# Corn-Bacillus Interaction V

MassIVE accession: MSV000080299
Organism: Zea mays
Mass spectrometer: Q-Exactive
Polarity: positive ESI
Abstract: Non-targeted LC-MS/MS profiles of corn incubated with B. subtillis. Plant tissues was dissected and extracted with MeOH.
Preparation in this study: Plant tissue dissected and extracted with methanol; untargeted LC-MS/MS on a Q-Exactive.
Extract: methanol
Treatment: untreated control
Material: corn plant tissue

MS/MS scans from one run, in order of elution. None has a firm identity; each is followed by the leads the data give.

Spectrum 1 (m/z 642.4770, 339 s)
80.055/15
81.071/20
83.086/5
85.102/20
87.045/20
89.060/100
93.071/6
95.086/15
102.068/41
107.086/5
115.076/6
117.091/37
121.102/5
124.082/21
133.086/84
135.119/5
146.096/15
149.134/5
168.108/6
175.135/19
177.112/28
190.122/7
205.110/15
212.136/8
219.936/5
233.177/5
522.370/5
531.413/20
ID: Tentative composition C32H68NO11+. Estimated probability 0.83.
Annotated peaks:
  81.071 = C6H9+
  83.086 = C6H11+
  85.102 = C6H13+
  89.060 = C4H9O2+
  95.086 = C7H11+
  107.086 = C8H11+
  115.076 = C6H11O2+
  117.091 = C6H13O2+
  121.102 = C9H13+
  133.086 = C6H13O3+
  175.135 = C12H17N+•
  177.112 = C8H17O4+
  190.122 = C12H16NO+
  205.110 = C12H15NO2+•

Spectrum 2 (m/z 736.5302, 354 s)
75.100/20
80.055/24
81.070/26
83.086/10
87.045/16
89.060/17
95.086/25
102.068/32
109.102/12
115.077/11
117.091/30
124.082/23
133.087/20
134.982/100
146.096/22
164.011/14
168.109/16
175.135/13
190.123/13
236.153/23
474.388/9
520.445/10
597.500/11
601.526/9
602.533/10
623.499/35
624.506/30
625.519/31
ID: Low-mass fragments fit 146.096 C10H12N+, 133.087 C6H13O3+, 95.086 C7H11+, 89.060 C4H9O2+, 87.045 C4H7O2+, 83.086 C6H11+, 81.070 C6H9+. Commonly read as 133.087 (polyethylene glycol unit), 89.060 (polyethylene glycol unit), though other structures fit. No confident formula. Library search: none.

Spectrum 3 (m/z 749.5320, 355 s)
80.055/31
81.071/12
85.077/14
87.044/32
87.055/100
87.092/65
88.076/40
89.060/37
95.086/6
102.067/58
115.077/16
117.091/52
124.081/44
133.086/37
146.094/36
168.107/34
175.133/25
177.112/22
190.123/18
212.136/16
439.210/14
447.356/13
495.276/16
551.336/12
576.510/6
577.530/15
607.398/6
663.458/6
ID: Low-mass fragments fit 133.086 C6H13O3+, 95.086 C7H11+, 89.060 C4H9O2+, 88.076 C4H10NO+, 87.092 C4H11N2+, 87.055 C3H7N2O+, 87.044 C4H7O2+, 85.077 C4H9N2+, 81.071 C6H9+. Commonly read as 133.086 (polyethylene glycol unit), 89.060 (polyethylene glycol unit), though other structures fit. No confident formula. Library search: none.
